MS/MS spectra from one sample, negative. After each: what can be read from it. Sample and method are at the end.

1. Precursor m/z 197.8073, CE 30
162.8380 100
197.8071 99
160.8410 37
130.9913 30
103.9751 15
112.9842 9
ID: Likely inorganic or metal-containing ion. Retention 0.1 min.

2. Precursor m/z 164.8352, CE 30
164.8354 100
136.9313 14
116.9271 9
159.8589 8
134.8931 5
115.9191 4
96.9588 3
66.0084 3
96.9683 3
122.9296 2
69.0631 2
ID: Likely inorganic or metal-containing ion. Retention 0.1 min.

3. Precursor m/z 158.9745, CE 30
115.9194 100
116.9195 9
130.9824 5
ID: Likely inorganic or metal-containing ion. Retention 0.1 min.

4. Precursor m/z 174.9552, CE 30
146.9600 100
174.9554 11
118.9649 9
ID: Reads as calcium adduct ion (CaC3H3O6-). Retention 0.2 min.

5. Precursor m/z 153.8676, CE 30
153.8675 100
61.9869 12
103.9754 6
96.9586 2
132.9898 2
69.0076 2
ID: Likely inorganic or metal-containing ion. Retention 0.2 min.

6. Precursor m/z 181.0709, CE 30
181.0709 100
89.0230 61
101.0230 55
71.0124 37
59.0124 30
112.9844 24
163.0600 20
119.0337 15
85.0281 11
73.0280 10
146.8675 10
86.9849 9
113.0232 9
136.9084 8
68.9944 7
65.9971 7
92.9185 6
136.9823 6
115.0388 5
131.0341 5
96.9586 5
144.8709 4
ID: Ion formula probably C6H13O6-. The call may need more than this one scan. Retention 0.3 min.

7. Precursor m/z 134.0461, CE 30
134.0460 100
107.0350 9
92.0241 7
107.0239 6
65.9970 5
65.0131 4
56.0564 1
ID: Neutral losses: HCN to 107.0350. Fragments with one fitting formula: 107.0350 C3H7O4-. Retention 0.3 min.

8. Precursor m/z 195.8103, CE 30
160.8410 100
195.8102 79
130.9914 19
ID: Likely inorganic or metal-containing ion. Retention 0.3 min.

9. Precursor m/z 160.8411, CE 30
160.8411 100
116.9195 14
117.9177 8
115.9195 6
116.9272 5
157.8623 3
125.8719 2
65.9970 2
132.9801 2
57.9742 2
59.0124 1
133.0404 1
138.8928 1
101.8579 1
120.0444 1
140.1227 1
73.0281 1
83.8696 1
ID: Likely inorganic or metal-containing ion. Retention 0.3 min.

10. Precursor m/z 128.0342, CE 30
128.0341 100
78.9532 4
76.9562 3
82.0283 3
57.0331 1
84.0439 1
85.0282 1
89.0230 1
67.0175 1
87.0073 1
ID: Neutral losses: HNCO to 85.0282, CO2 to 84.0439, CH2O2 to 82.0283. Retention 0.4 min.

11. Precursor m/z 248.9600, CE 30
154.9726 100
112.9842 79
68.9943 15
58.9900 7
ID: Likely inorganic or metal-containing ion. Retention 0.4 min.

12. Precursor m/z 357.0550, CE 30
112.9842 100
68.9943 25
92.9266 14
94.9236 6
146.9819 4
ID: Likely inorganic or metal-containing ion. Retention 0.5 min.

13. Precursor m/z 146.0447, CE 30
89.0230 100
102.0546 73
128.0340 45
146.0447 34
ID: Neutral losses: H2O to 128.0340, CO2 to 102.0546. Retention 0.5 min.

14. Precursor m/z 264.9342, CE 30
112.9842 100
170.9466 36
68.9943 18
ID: Likely inorganic or metal-containing ion. Retention 0.6 min.

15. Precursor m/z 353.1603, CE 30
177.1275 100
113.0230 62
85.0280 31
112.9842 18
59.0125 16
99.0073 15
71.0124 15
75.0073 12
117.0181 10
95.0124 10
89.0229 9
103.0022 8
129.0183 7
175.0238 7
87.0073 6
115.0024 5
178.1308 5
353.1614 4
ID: Ion formula probably C18H25O7-. The call may need more than this one scan. Retention 0.6 min.

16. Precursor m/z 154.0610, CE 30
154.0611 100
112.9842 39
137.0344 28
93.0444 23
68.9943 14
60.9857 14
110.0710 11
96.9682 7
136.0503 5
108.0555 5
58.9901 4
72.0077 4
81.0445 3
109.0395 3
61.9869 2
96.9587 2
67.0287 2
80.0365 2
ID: Neutral losses: NH3 to 137.0344, H2O to 136.0503, CO2 to 110.0710, CH2O2 to 108.0555. Retention 0.6 min.

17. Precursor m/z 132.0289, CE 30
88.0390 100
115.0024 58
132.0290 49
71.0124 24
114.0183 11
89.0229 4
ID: Neutral losses: NH3 to 115.0024, H2O to 114.0183, CO2 to 88.0390. Retention 0.7 min.

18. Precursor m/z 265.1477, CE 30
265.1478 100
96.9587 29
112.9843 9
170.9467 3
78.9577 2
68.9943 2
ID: Ion formula probably C12H25O4S-. The call may need more than this one scan. Retention 0.7 min.

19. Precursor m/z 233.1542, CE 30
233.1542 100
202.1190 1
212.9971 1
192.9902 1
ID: Ion formula probably C15H21O2-. Retention 0.7 min.

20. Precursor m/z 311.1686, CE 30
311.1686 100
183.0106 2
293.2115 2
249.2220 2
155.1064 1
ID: Ion formula probably C17H27O3S-. The call may need more than this one scan. Retention 0.7 min.

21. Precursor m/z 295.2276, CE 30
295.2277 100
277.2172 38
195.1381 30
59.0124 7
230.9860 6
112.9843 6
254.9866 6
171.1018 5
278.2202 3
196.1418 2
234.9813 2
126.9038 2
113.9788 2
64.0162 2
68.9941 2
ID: Neutral losses: H2O to 277.2172. Tentative formulas, best first: C18H31O3-, score 0.92. Top candidate: [M-H]- of C18H32O3. If C18H31O3-: assigned ions: 277.2172 C18H29O2-, 195.1381 C12H19O2-, 171.1018 C9H15O3-. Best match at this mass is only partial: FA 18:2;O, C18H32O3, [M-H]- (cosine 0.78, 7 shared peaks). Retention 0.7 min.

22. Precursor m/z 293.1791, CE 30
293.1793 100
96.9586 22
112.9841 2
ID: C14H29O4S-; most likely C14H30O4S as [M-H]-. No structure assigned. Retention 0.8 min.

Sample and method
Source: Homo sapiens
Acquired on: Thermo LTQ XL
Preparation in this study: Tissue homogenized in 80% methanol, then dichloromethane/methanol (3:1) for lipids; dried extract. UPLC on C18 (50 x 2.1 mm, 1.7 um) with HRMS on Thermo LTQ XL, positive and negative modes.
Material: lung tissue
Method: reversed phase C18 UPLC, LTQ XL
Sample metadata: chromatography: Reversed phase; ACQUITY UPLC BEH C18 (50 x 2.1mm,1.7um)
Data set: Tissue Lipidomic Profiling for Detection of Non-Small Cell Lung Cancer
